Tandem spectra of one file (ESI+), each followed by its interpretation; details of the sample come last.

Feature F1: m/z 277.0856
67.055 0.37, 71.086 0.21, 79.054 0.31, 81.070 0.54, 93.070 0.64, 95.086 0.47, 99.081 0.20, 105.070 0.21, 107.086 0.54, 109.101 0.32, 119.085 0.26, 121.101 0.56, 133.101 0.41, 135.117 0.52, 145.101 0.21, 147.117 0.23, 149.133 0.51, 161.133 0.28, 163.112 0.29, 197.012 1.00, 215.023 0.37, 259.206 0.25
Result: Fragments with one fitting formula: 163.112 C11H15O+, 135.117 C10H15+, 121.101 C9H13+, 119.085 C9H11+, 109.101 C8H13+, 107.086 C8H11+, 105.070 C8H9+, 99.081 C6H11O+, 95.086 C7H11+, 93.070 C7H9+, 81.070 C6H9+, 79.054 C6H7+, 71.086 C5H11+, 67.055 C5H7+. Observed at 3.8 min.

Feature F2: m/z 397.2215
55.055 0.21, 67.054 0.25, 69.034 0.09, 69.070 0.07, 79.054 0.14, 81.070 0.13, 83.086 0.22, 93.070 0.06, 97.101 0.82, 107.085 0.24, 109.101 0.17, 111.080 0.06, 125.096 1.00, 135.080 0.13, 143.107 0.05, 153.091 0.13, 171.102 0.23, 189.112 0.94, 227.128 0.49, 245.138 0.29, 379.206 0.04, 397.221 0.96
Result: Ion formula probably C21H33O7+. This ion alone may not settle the call. Observed at 3.9 min.
Assigned peaks: 397.221 C21H33O7+ precursor | 245.138 C12H21O5+ (loss of C9H12O2) | 227.128 C12H19O4+ (loss of C9H14O3) | 189.112 C9H17O4+ | 171.102 C9H15O3+ | 153.091 C9H13O2+ | 143.107 C8H15O2+ | 135.080 C9H11O+ | 125.096 C8H13O+ | 111.080 C7H11O+ | 109.101 C8H13+ | 107.085 C8H11+ | 97.101 C7H13+ | 93.070 C7H9+ | 83.086 C6H11+ | 81.070 C6H9+ | 79.054 C6H7+ | 69.070 C5H9+ | 69.034 C4H5O+ | 67.054 C5H7+ | 55.055 C4H7+

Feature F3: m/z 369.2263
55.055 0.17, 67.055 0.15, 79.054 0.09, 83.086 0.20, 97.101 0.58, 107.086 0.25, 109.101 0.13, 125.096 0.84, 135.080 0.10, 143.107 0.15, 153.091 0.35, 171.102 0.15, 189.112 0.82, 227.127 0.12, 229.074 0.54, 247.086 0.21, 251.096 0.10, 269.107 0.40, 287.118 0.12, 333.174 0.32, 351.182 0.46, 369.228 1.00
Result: Ion formula C20H33O6+; adduct and structure open. This scan alone may not settle the call. Observed at 3.8 min.
Assigned peaks: 369.228 C20H33O6+ precursor | 227.127 C12H19O4+ (loss of C8H14O2) | 189.112 C9H17O4+ (loss of C11H16O2) | 171.102 C9H15O3+ (loss of C11H18O3) | 153.091 C9H13O2+ | 143.107 C8H15O2+ | 135.080 C9H11O+ | 125.096 C8H13O+ | 109.101 C8H13+ | 107.086 C8H11+ | 97.101 C7H13+ | 83.086 C6H11+ | 79.054 C6H7+ | 67.055 C5H7+ | 55.055 C4H7+

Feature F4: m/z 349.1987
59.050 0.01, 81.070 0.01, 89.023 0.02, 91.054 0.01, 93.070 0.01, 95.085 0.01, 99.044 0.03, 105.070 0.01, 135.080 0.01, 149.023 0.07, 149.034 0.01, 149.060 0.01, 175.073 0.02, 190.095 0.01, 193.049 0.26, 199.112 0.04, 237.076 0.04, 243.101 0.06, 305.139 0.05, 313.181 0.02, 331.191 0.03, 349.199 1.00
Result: Ion formula probably C18H30NaO5+. Observed at 3.7 min.

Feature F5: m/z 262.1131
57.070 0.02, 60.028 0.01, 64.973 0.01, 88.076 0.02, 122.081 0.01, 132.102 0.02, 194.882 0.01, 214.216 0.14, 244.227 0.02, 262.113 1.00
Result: Fragments with one fitting formula: 122.081 C4H12NO3+, 57.070 C4H9+. Observed at 3.9 min.

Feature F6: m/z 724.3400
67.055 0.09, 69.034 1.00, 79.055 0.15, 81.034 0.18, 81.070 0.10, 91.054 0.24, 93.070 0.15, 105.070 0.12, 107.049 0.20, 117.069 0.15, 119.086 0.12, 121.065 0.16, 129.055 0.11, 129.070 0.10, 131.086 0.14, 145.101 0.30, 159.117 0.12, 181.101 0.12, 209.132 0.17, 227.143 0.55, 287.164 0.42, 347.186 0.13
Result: Ion formula probably C32H54NO17+. Observed at 3.8 min.
Assigned peaks: 347.186 C20H27O5+ | 287.164 C18H23O3+ | 227.143 C16H19O+ | 209.132 C16H17+ | 181.101 C14H13+ | 159.117 C12H15+ | 145.101 C11H13+ | 131.086 C10H11+ | 129.070 C10H9+ | 129.055 C6H9O3+ | 121.065 C8H9O+ | 119.086 C9H11+ | 117.069 C9H9+ | 107.049 C7H7O+ | 105.070 C8H9+ | 93.070 C7H9+ | 91.054 C7H7+ | 81.070 C6H9+ | 81.034 C5H5O+ | 79.055 C6H7+ | 69.034 C4H5O+ | 67.055 C5H7+

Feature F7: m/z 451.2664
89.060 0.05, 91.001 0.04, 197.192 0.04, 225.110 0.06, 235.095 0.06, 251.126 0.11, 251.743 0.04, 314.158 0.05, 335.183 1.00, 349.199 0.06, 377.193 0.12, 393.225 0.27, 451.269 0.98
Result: Ion formula probably C23H40NaO7+. This scan alone may not settle the call. Observed at 3.7 min.
Assigned peaks: 451.269 C23H40NaO7+ precursor | 393.225 C20H34NaO6+ (loss of C3H6O) | 377.193 C19H30NaO6+ (loss of C4H10O) | 349.199 C18H30NaO5+ (loss of C5H10O2) | 335.183 C17H28NaO5+ (loss of C6H12O2) | 251.126 C12H20NaO4+ | 235.095 C11H16NaO4+ | 225.110 C10H18NaO4+ | 89.060 C4H9O2+

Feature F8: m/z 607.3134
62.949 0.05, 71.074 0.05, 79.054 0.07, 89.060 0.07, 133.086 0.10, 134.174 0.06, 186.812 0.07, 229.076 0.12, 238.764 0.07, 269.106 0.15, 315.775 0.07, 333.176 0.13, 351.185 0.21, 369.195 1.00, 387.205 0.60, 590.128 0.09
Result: Ion formula C33H43N4O7+; adduct and structure open. This scan alone may not settle the call. Observed at 3.8 min.

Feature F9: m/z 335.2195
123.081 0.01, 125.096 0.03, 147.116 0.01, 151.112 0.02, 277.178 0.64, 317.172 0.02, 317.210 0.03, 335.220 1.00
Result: C18H32NaO4+; most likely C18H32O4 as [M+Na]+. No structure assigned. This scan alone may not settle the call. Observed at 3.6 min.
Assigned peaks: 335.220 C18H32NaO4+ precursor | 277.178 C15H26NaO3+ (loss of C3H6O) | 125.096 C8H13O+

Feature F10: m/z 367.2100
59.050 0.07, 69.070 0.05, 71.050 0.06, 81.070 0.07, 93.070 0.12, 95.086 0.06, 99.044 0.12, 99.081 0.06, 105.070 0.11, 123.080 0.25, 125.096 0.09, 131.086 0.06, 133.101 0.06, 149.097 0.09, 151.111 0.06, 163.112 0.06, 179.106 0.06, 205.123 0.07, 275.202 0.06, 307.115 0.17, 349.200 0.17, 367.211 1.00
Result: Ion formula probably C20H31O6+. This scan alone may not settle the call. Observed at 3.9 min.
Assigned peaks: 367.211 C20H31O6+ precursor | 349.200 C20H29O5+ (loss of H2O) | 205.123 C13H17O2+ (loss of C7H14O4) | 179.106 C11H15O2+ (loss of C9H16O4) | 163.112 C11H15O+ | 151.111 C10H15O+ | 149.097 C10H13O+ | 133.101 C10H13+ | 131.086 C10H11+ | 125.096 C8H13O+ | 123.080 C8H11O+ | 105.070 C8H9+ | 99.081 C6H11O+ | 99.044 C5H7O2+ | 95.086 C7H11+ | 93.070 C7H9+ | 81.070 C6H9+ | 71.050 C4H7O+ | 69.070 C5H9+ | 59.050 C3H7O+

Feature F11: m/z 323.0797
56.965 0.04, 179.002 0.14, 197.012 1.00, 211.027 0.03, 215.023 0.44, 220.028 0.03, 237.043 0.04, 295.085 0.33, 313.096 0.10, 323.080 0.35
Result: Likely metal adduct ion. Observed at 3.7 min.

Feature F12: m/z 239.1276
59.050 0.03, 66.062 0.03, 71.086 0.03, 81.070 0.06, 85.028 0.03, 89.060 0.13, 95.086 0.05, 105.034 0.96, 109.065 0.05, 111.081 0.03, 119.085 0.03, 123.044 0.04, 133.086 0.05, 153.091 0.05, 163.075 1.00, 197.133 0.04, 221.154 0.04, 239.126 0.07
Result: C13H19O4+; most likely C13H18O4 as [M+H]+. No structure assigned. Observed at 3.7 min.
Assigned peaks: 239.126 C13H19O4+ precursor | 163.075 C10H11O2+ (loss of C3H8O2) | 153.091 C9H13O2+ (loss of C4H6O2) | 133.086 C6H13O3+ (loss of C7H6O) | 109.065 C7H9O+ (loss of C6H10O3) | 105.034 C7H5O+ (loss of C6H14O3) | 95.086 C7H11+ (loss of C6H8O4) | 89.060 C4H9O2+ (loss of C9H10O2) | 81.070 C6H9+ (loss of C7H10O4)

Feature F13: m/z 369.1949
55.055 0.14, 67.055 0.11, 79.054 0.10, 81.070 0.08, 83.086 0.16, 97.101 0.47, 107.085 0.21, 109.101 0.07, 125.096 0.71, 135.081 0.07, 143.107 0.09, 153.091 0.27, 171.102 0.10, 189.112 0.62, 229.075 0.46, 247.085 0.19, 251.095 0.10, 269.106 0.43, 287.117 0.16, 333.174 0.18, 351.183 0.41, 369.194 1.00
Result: Candidate ion formulas, none certain: C16H35O5P2+ 0.17. Mass differences fit 2 H2O to 333.174. Fragments with one fitting formula: 171.102 C9H15O3+, 143.107 C8H15O2+, 135.081 C9H11O+, 125.096 C8H13O+, 109.101 C8H13+, 107.085 C8H11+, 97.101 C7H13+, 83.086 C6H11+, 81.070 C6H9+, 79.054 C6H7+, 67.055 C5H7+. Observed at 3.9 min.

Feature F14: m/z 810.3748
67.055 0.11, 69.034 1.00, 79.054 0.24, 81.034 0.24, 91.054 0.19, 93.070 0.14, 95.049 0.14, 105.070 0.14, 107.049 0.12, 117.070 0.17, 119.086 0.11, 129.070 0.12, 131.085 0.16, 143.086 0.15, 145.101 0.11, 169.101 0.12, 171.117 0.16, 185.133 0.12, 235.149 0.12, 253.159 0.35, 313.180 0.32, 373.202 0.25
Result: Fragments with one fitting formula: 171.117 C13H15+, 169.101 C13H13+, 145.101 C11H13+, 143.086 C11H11+, 131.085 C10H11+, 129.070 C10H9+, 119.086 C9H11+, 117.070 C9H9+, 107.049 C7H7O+, 105.070 C8H9+, 95.049 C6H7O+, 93.070 C7H9+, 91.054 C7H7+, 81.034 C5H5O+, 79.054 C6H7+, 69.034 C4H5O+, 67.055 C5H7+. Observed at 3.9 min.

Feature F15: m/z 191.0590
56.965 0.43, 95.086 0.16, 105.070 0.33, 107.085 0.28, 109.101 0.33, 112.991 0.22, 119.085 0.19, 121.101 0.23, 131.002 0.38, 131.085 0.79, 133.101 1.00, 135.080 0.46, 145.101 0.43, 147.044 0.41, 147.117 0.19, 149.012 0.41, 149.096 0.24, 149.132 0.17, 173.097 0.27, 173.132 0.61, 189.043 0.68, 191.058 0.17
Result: Likely calcium adduct ion: CaC6H15O4+. Observed at 3.8 min.

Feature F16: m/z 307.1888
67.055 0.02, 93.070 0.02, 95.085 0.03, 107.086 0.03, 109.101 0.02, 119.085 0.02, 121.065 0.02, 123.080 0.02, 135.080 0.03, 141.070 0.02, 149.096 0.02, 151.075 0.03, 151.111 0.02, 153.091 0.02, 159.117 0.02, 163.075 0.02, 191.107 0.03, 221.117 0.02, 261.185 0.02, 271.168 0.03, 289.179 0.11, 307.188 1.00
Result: Mass differences fit H2O to 289.179, 2 H2O to 271.168. Fragments with one fitting formula: 159.117 C12H15+, 153.091 C9H13O2+, 149.096 C10H13O+, 135.080 C9H11O+, 123.080 C8H11O+, 121.065 C8H9O+, 119.085 C9H11+, 109.101 C8H13+, 107.086 C8H11+, 95.085 C7H11+, 93.070 C7H9+, 67.055 C5H7+. Observed at 3.7 min.

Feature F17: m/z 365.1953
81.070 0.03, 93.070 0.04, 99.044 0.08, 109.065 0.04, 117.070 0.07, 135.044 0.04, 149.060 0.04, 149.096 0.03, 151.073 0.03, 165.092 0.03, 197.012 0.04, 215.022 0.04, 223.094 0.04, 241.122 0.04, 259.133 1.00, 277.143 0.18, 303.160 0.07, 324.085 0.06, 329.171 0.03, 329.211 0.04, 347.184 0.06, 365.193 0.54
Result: Candidate ion formulas, none certain: C20H29O6+ 0.83. Top candidate: [M+H]+ of C20H28O6. If C20H29O6+: peaks explained: 303.160 C18H23O4+, 277.143 C16H21O4+, 259.133 C16H19O3+, 135.044 C8H7O2+, 117.070 C9H9+, 99.044 C5H7O2+, 93.070 C7H9+. Observed at 3.6 min.

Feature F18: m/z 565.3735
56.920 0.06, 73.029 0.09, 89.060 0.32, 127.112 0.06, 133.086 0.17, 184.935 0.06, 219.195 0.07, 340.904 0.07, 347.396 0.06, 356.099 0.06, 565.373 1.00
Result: Ion formula probably C32H53O8+. Observed at 3.9 min.
Ranked candidates for C32H52O8 [M+H]+: COCOc1ccc2c(c1)CC(CCCCOCCOCCOCCO)C1C2CCC2(C)C(OCOC)CCC12: 0.14 | none of these: 0.86
Assigned peaks: 565.373 C32H53O8+ precursor | 219.195 C12H27O3+ | 127.112 C8H15O+ | 73.029 C3H5O2+

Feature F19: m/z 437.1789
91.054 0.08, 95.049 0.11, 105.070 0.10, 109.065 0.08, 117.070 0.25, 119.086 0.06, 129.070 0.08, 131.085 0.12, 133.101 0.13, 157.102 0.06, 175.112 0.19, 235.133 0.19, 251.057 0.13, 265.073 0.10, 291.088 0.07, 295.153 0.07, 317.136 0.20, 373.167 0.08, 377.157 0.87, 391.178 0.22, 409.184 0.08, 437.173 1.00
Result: Mass differences fit C2H4O2 to 377.157. Fragments with one fitting formula: 133.101 C10H13+, 131.085 C10H11+, 129.070 C10H9+, 119.086 C9H11+, 117.070 C9H9+, 109.065 C7H9O+, 105.070 C8H9+, 95.049 C6H7O+, 91.054 C7H7+. Observed at 3.9 min.

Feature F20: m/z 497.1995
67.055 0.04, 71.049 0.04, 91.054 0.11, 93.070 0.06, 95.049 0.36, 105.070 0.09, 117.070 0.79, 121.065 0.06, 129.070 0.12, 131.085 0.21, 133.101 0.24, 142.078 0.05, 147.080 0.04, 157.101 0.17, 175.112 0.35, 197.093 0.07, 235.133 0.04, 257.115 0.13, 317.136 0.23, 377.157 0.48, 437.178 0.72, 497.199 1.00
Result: C22H34NaO11+; most likely C22H34O11 as [M+Na]+. No structure assigned. Observed at 3.9 min.
Assigned peaks: 497.199 C22H34NaO11+ precursor | 437.178 C20H30NaO9+ (loss of C2H4O2) | 377.157 C18H26NaO7+ (loss of C4H8O4) | 317.136 C16H22NaO5+ (loss of C6H12O6) | 257.115 C14H18NaO3+ | 235.133 C14H19O3+ | 197.093 C12H14NaO+ | 175.112 C12H15O+ | 157.101 C12H13+ | 147.080 C10H11O+ | 133.101 C10H13+ | 131.085 C10H11+ | 129.070 C10H9+ | 121.065 C8H9O+ | 117.070 C9H9+ | 105.070 C8H9+ | 95.049 C6H7O+ | 93.070 C7H9+ | 91.054 C7H7+ | 71.049 C4H7O+ | 67.055 C5H7+

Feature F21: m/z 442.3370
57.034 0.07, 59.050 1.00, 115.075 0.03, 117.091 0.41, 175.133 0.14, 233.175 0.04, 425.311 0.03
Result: Likely PPG (7), CC(O)COC(C)COC(C)COC(C)COC(C)COC(C)COC(C)CO (C21H44O8, [M+NH4]+). Observed at 3.7 min.
Ranked candidates for C21H44O8 [M+NH4]+: PPG (7), CC(O)COC(C)COC(C)COC(C)COC(C)COC(C)COC(C)CO: 0.86 | CC(O)COCC(C)OCC(C)OCC(C)OCC(C)OCC(C)OCC(C)O: 0.03 | none of these: 0.11
Assigned peaks: 175.133 C9H19O3+ | 117.091 C6H13O2+ | 59.050 C3H7O+ | 57.034 C3H5O+

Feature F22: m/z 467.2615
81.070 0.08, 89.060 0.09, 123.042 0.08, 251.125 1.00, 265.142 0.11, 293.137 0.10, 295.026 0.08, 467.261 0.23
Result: Ion formula probably C23H40NaO8+. Observed at 3.7 min.
Assigned peaks: 467.261 C23H40NaO8+ precursor | 293.137 C14H22NaO5+ (loss of C9H18O3) | 251.125 C12H20NaO4+ | 123.042 C5H8NaO2+ | 89.060 C4H9O2+ | 81.070 C6H9+

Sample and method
Organism or sample type: Homo sapiens
Mass spectrometer: Q Exactive
Sample metadata: extract: ethanol-water (1:1); treatment: bacteriophage therapy with antibiotics; method: C18 reverse phase, positive ESI, Q Exactive; clinical group: Staphylococcus aureus device infection; material: nasal cavity swab; time: day 23
Title: Bacteriophage
